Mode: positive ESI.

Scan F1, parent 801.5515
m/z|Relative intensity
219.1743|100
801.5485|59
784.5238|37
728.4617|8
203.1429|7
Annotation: [M+NH4]+ of C48H69N3O6; best candidate, uncertain: Irganox 3114, CC(C)(C)c1cc(Cn2c(=O)n(Cc3cc(C(C)(C)C)c(O)c(C(C)(C)C)c3)c(=O)n(Cc3cc(C(C)(C)C)c(O)c(C(C)(C)C)c3)c2=O)cc(C(C)(C)C)c1O. Likely class: Benzene and substituted derivatives. tR 341 s.
Structure candidates for C48H69N3O6 [M+NH4]+, most likely first: Irganox 3114, CC(C)(C)c1cc(Cn2c(=O)n(Cc3cc(C(C)(C)C)c(O)c(C(C)(C)C)c3)c(=O)n(Cc3cc(C(C)(C)C)c(O)c(C(C)(C)C)c3)c2=O)cc(C(C)(C)C)c1O: 0.66 | other: 0.34
Peak assignments: 801.5485 = C48H73N4O6+ precursor | 784.5238 = C48H70N3O6+ loss of NH3 | 728.4617 = C44H62N3O6+ loss of C4H11N | 219.1743 = C15H23O+ | 203.1429 = C14H19O+

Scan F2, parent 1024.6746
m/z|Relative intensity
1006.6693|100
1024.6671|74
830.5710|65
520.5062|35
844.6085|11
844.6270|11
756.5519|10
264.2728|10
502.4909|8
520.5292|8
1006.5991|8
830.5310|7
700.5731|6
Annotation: Neutral losses: H2O to 1006.6693, C6H12O6 to 844.6085. tR 343 s.

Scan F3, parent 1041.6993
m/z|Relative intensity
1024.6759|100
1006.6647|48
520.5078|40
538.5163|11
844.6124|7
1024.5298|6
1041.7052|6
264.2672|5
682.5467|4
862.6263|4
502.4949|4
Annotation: Likely formula C52H97NO18 ([M+NH4]+, ion C52H101N2O18+). Likely class: Sphingolipids. tR 344 s.
Structure candidates for C52H97NO18 [M+NH4]+, most likely first: CCCCCCCCCCCCCC=CC(O)C(COC1OC(CO)C(OC2OC(CO)C(OC3OC(CO)C(O)C(O)C3O)C(O)C2O)C(O)C1O)NC(=O)CCCCCCCCCCCCCCC: 0.30 | iGb3Cer d18:0/16:1, CCCCCCCCCC=CCCCCC(=O)NC(COC1OC(CO)C(OC2OC(CO)C(O)C(OC3OC(CO)C(O)C(O)C3O)C2O)C(O)C1O)C(O)CCCCCCCCCCCCCCC: 0.09 | CCCCCCCCCCCCCC=CC(O)C(COC1OC(COC2OC(COC3OC(CO)C(O)C(O)C3O)C(O)C(O)C2O)C(O)C(O)C1O)NC(=O)CCCCCCCCCCCCCCC: 0.06 | CCCCCCCCCCC=CCCCCCCCCCCCC(=O)NC(COC1OC(CO)C(OC2OC(CO)C(OC3OC(CO)C(O)C(O)C3O)C(O)C2O)C(O)C1O)C(O)CCCCCCC: 0.03 | other: 0.52
Peak assignments: 1041.7052 = C52H101N2O18+ precursor | 1024.6759 = C52H98NO18+ loss of NH3 | 1006.6647 = C52H96NO17+ loss of H2O + NH3 | 844.6124 = C46H86NO12+ loss of C6H15NO6 | 682.5467 = C36H76NO10+ | 264.2672 = C18H34N+

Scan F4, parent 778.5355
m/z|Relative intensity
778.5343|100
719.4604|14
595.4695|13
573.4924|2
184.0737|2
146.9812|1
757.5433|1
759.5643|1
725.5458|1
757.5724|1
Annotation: Ion formula probably C42H78NNaO8P+. tR 345 s.
Peak assignments: 778.5343 = C42H78NNaO8P+ precursor | 719.4604 = C39H69NaO8P+ loss of C3H9N | 146.9812 = C2H5NaO4P+

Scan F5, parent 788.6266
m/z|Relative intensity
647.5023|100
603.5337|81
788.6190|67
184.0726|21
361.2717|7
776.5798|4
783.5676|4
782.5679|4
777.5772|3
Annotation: Probably SM 38:3;O3, C43H83N2O7P, as [M+NH4]+. A better scan would help confirm this. tR 356 s.
Peak assignments: 788.6190 = C43H87N3O7P+ precursor | 647.5023 = C36H72O7P+ loss of C7H15N3

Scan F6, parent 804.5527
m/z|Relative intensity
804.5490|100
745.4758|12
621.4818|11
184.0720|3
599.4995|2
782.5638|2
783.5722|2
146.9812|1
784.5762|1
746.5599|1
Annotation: Likely formula C44H80NO8P ([M+Na]+, ion C44H80NNaO8P+). Likely class: Glycerophospholipids. tR 358 s.
Peak assignments: 804.5490 = C44H80NNaO8P+ precursor | 745.4758 = C41H71NaO8P+ loss of C3H9N | 146.9812 = C2H5NaO4P+

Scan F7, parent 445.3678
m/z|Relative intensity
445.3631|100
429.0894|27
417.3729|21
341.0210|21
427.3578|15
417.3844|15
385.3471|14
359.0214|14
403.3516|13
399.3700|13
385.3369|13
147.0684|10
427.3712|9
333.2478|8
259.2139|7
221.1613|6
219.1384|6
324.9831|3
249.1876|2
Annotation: Neutral losses: H2O to 427.3578, CO to 417.3729, C2H4O2 to 385.3471. tR 362 s.

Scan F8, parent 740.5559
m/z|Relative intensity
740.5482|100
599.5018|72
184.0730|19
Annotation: Formula candidates: C42H79NO7P+, score 0.43; C40H80NNaO7P+, score 0.08. tR 363 s.

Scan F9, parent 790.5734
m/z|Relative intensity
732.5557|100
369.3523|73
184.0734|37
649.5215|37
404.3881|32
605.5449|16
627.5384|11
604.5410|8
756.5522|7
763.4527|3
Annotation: Ion formula probably C46H81NO7P+. A better scan would help confirm this. tR 364 s.
Peak assignments: 404.3881 = C27H50NO+ | 369.3523 = C27H45+ | 184.0734 = C5H15NO4P+

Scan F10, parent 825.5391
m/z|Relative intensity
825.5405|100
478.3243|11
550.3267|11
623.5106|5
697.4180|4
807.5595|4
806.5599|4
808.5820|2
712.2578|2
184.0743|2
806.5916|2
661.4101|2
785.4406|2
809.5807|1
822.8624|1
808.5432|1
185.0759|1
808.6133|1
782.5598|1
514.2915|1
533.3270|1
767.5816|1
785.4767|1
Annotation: Ion formula probably C47H79NaO8P+. Another ion of the same compound would help confirm this. tR 368 s.

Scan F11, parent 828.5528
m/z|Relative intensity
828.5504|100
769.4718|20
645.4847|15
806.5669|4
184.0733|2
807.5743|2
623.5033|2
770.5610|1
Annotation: Composition C46H80NNaO8P+; not identified further. Another ion of the same compound would help confirm this. tR 369 s.

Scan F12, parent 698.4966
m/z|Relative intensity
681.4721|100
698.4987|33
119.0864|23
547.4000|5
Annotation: Ion formula probably C42H68NO7+. tR 370 s.
Structure candidates for C42H64O7 [M+NH4]+, most likely first: CCCCCCCCCCCCCCCCCC(=O)OCC(O)C1OC(c2ccc(C)c(C)c2)OC2COC(c3ccc(C)c(C)c3)OC21: 0.14 | other: 0.86
Peak assignments: 698.4987 = C42H68NO7+ precursor | 681.4721 = C42H65O7+ loss of NH3 | 547.4000 = C33H55O6+ loss of C9H13NO | 119.0864 = C9H11+

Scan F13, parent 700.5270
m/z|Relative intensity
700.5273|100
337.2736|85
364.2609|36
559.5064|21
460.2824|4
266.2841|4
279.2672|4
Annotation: Tentatively the lipid PE O-34:3 (C39H74NO7P, [M+H]+). tR 403 s.
Peak assignments: 700.5273 = C39H75NO7P+ precursor | 559.5064 = C37H67O3+ loss of C2H8NO4P | 460.2824 = C23H43NO6P+ | 337.2736 = C21H37O3+ | 279.2672 = C19H35O+ | 266.2841 = C18H36N+

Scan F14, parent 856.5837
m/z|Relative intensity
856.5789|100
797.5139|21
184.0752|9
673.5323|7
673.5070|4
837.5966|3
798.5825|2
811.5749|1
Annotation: Probably PC 42:9, C50H82NO8P, as [M+H]+. tR 407 s.
Peak assignments: 856.5789 = C50H83NO8P+ precursor | 797.5139 = C47H74O8P+ loss of C3H9N | 184.0752 = C12H10NO+

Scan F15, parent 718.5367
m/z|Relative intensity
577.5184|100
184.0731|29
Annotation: Ion formula probably C39H77NO8P+. Likely class: Glycerophospholipids. tR 411 s.
Peak assignments: 577.5184 = C37H69O4+ loss of C2H8NO4P | 184.0731 = C5H15NO4P+

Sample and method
Species: Homo sapiens
Material: plasma
Time: visit 1
Clinical group: metabolic syndrome
Data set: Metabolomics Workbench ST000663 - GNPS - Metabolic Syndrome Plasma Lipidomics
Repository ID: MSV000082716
